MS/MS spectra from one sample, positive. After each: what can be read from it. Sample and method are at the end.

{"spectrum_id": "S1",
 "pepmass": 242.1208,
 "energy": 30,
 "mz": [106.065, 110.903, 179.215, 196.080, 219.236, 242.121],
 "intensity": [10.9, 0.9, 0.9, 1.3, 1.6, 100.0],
 "ion": ["C7H8N+", "", "", "C10H14NOS+", "", "precursor"]}
-> C12H20NO2S+; most likely C12H19NO2S as [M+H]+. No structure assigned. A better scan would help confirm this. It comes off at 0.3 min.

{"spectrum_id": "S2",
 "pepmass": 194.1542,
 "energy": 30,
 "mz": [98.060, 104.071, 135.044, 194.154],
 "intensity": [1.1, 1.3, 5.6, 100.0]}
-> Composition C12H20NO+; not identified further. Another ion of the same compound would help confirm this. It comes off at 0.3 min.

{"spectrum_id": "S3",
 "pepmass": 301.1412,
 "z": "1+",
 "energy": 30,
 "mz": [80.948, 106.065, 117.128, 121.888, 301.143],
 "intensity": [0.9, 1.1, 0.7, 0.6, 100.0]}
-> Composition C16H22NaO4+; not identified further. Another ion of the same compound would help confirm this. It comes off at 0.3 min.

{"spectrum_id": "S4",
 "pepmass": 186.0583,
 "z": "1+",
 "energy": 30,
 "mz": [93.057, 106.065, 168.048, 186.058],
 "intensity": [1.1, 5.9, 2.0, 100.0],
 "ion": ["C6H7N+•", "C7H8N+", "C8H10NOS+", "precursor"]}
-> Ion formula probably C8H12NO2S+. This spectrum alone may not be enough to confirm it. It comes off at 0.2 min.

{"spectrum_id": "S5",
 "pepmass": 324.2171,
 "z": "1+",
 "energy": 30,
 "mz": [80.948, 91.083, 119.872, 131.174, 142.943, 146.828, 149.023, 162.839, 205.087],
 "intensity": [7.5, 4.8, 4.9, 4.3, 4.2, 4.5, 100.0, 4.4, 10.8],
 "ion": ["", "", "", "", "", "", "C8H5O3+", "", ""]}
-> C18H30NO4+; most likely C18H26O4 as [M+NH4]+. No structure assigned. A better scan would help confirm this. It comes off at 0.3 min.

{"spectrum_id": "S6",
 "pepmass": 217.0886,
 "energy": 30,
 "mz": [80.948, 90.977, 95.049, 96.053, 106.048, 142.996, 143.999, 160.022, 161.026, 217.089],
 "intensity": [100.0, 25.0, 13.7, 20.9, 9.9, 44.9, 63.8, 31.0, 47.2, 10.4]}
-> Mass differences fit C4H8 to 161.026. Small ions: 95.049 C6H7O+. It comes off at 0.3 min.

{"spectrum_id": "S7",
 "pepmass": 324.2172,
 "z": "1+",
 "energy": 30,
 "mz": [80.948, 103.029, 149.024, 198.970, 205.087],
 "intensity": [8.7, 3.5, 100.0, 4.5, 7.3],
 "ion": ["", "", "C8H5O3+", "", ""]}
-> C18H30NO4+; most likely C18H26O4 as [M+NH4]+. No structure assigned. Class: Benzene and substituted derivatives. It comes off at 0.3 min.
Possible structures for C18H26O4 [M+NH4]+ (probability): 0.12 1-O-butyl 2-O-hexyl benzene-1,2-dicarboxylate, CCCCCCOC(=O)c1ccccc1C(=O)OCCCC; 0.88 none of these

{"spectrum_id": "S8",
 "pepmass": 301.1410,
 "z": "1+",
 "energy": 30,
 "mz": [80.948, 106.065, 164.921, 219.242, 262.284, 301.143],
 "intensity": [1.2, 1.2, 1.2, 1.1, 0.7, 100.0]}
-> Composition C16H22NaO4+; not identified further. Another ion of the same compound would help confirm this. It comes off at 0.3 min.

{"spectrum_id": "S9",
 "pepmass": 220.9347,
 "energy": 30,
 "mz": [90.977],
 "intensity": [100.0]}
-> Reads as inorganic or metal-containing ion. It comes off at 0.2 min.

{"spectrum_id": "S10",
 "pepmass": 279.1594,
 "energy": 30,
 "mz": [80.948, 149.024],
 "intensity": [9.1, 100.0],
 "ion": ["", "C8H5O3+"]}
-> Tentatively Dibutyl phthalate, CCCCOC(=O)c1ccccc1C(=O)OCCCC or a related isomer (C16H22O4, [M+H]+). It comes off at 0.3 min.
Possible structures for C16H22O4 [M+H]+ (probability): 0.47 Dibutyl phthalate, CCCCOC(=O)c1ccccc1C(=O)OCCCC; 0.07 Diisobutyl phthalate, CC(C)COC(=O)c1ccccc1C(=O)OCC(C)C; 0.05 Octyl hydrogen phthalate, CCCCCCCCOC(=O)c1ccccc1C(=O)O; 0.41 none of these

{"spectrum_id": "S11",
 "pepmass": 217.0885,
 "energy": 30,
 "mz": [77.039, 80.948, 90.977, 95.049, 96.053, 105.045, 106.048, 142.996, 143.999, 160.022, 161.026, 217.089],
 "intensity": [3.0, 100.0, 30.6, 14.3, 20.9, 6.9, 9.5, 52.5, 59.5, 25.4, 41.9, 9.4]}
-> Mass differences fit C4H8 to 161.026. Small ions: 95.049 C6H7O+. It comes off at 0.2 min.

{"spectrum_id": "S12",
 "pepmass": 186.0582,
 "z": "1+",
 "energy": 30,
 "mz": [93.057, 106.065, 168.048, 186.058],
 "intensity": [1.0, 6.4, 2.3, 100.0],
 "ion": ["C6H7N+•", "C7H8N+", "C8H10NOS+", "precursor"]}
-> Ion formula probably C8H12NO2S+. This spectrum alone may not be enough to confirm it. It comes off at 0.3 min.

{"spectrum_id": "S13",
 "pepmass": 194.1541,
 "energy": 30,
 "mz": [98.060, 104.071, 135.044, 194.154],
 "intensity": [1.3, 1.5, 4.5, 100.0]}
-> Composition C12H20NO+; not identified further. Another ion of the same compound would help confirm this. It comes off at 0.3 min.

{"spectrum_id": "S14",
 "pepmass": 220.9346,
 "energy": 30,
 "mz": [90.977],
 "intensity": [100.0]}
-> Reads as inorganic or metal-containing ion. It comes off at 0.2 min.

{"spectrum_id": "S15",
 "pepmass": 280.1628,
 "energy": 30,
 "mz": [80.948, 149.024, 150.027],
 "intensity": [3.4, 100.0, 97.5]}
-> Tentatively Dibutyl phthalate, CCCCOC(=O)c1ccccc1C(=O)OCCCC or a related isomer (C16H22O4, [M+H]+). What was isolated is the M+1 isotope of that ion. It comes off at 0.3 min.

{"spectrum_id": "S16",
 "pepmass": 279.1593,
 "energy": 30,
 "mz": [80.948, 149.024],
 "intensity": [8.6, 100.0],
 "ion": ["", "C8H5O3+"]}
-> Tentatively Dibutyl phthalate, CCCCOC(=O)c1ccccc1C(=O)OCCCC or a related isomer (C16H22O4, [M+H]+). Class: Benzene and substituted derivatives. It comes off at 0.3 min.
Possible structures for C16H22O4 [M+H]+ (probability): 0.47 Dibutyl phthalate, CCCCOC(=O)c1ccccc1C(=O)OCCCC; 0.08 Diisobutyl phthalate, CC(C)COC(=O)c1ccccc1C(=O)OCC(C)C; 0.05 Octyl hydrogen phthalate, CCCCCCCCOC(=O)c1ccccc1C(=O)O; 0.40 none of these

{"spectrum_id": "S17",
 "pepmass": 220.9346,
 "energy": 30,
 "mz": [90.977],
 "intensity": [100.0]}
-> Reads as inorganic or metal-containing ion. It comes off at 0.3 min.

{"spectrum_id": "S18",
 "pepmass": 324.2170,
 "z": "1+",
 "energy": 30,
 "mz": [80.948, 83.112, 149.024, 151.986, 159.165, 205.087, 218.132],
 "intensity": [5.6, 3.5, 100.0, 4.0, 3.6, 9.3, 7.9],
 "ion": ["", "", "C8H5O3+", "", "", "", ""]}
-> C18H30NO4+; most likely C18H26O4 as [M+NH4]+. No structure assigned. It comes off at 0.2 min.
Possible structures for C18H26O4 [M+NH4]+ (probability): 0.12 1-O-butyl 2-O-hexyl benzene-1,2-dicarboxylate, CCCCCCOC(=O)c1ccccc1C(=O)OCCCC; 0.88 none of these

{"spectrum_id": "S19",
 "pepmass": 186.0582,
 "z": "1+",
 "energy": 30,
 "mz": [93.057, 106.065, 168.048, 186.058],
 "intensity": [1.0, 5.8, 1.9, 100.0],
 "ion": ["C6H7N+•", "C7H8N+", "C8H10NOS+", "precursor"]}
-> Ion formula probably C8H12NO2S+. This spectrum alone may not be enough to confirm it. It comes off at 0.3 min.

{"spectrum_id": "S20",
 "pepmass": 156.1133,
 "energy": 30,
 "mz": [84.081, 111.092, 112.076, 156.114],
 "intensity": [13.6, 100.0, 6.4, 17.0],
 "ion": ["C5H10N+", "C6H11N2+", "C6H10NO+", "precursor"]}
-> C7H14N3O+; most likely C7H13N3O as [M+H]+. No structure assigned. It comes off at 0.3 min.

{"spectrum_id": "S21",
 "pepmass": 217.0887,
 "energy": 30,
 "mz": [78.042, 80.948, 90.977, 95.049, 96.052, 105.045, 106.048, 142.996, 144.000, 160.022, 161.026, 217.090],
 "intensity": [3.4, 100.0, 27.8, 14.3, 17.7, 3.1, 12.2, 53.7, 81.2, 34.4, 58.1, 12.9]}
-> Mass differences fit C4H8 to 161.026. Small ions: 95.049 C6H7O+. It comes off at 0.3 min.

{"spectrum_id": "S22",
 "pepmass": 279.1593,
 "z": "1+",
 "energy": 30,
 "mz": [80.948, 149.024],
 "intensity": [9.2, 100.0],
 "ion": ["", "C8H5O3+"]}
-> Tentatively Dibutyl phthalate, CCCCOC(=O)c1ccccc1C(=O)OCCCC or a related isomer (C16H22O4, [M+H]+). Class: Benzene and substituted derivatives. It comes off at 0.2 min.
Possible structures for C16H22O4 [M+H]+ (probability): 0.47 Dibutyl phthalate, CCCCOC(=O)c1ccccc1C(=O)OCCCC; 0.08 Diisobutyl phthalate, CC(C)COC(=O)c1ccccc1C(=O)OCC(C)C; 0.05 Octyl hydrogen phthalate, CCCCCCCCOC(=O)c1ccccc1C(=O)O; 0.40 none of these

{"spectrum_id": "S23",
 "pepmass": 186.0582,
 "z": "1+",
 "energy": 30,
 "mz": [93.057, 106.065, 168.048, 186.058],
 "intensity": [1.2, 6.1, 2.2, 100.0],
 "ion": ["C6H7N+•", "C7H8N+", "C8H10NOS+", "precursor"]}
-> Ion formula probably C8H12NO2S+. This spectrum alone may not be enough to confirm it. It comes off at 0.3 min.

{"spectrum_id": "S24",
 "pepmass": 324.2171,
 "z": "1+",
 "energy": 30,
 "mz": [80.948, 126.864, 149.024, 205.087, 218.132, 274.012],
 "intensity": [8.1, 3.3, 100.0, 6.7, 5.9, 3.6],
 "ion": ["", "", "C8H5O3+", "", "", ""]}
-> C18H30NO4+; most likely C18H26O4 as [M+NH4]+. No structure assigned. It comes off at 0.2 min.
Possible structures for C18H26O4 [M+NH4]+ (probability): 0.12 1-O-butyl 2-O-hexyl benzene-1,2-dicarboxylate, CCCCCCOC(=O)c1ccccc1C(=O)OCCCC; 0.88 none of these

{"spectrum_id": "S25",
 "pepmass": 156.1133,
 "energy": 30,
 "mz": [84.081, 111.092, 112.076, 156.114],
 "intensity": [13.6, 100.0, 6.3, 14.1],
 "ion": ["C5H10N+", "C6H11N2+", "C6H10NO+", "precursor"]}
-> C7H14N3O+; most likely C7H13N3O as [M+H]+. No structure assigned. Class: Carboxylic acids and derivatives. It comes off at 0.2 min.

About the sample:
Organism or sample type: Arabidopsis thaliana
Acquired on: Thermo Q Exactive HF hybrid Orbitrap
Sample: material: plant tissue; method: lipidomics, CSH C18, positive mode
Project: Arabidopsis Nit1 knockout metabolomics
